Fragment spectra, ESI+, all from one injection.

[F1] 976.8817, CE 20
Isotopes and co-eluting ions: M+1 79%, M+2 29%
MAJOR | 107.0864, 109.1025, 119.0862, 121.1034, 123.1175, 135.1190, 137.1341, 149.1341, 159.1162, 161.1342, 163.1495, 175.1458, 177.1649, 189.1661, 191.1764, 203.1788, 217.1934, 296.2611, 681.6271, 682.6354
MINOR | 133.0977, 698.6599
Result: Small ions: 163.1495 C12H19+, 119.0862 C9H11+, 109.1025 C8H13+, 107.0864 C8H11+. It comes off at 10.3 min.

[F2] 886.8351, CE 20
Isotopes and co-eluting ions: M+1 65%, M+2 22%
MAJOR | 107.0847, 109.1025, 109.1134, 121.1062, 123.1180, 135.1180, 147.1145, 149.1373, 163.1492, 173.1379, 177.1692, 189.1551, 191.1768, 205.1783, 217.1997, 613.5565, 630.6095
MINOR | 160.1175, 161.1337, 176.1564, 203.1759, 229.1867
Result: Small ions: 163.1492 C12H19+, 161.1337 C12H17+, 109.1025 C8H13+. It comes off at 10.3 min.

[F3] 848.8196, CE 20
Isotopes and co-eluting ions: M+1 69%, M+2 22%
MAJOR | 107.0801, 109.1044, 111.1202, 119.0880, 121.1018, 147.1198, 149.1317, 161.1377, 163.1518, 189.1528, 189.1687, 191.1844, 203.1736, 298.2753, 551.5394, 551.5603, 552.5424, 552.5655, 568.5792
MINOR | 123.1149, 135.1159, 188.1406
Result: Best ion formula, uncertain: C58H106NO2+. Much of the strong signal is not assigned to this ion. It comes off at 10.3 min.

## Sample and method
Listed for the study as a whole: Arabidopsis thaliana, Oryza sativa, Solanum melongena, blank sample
Acquired on: Waters XEVO-G2QTOF
Study: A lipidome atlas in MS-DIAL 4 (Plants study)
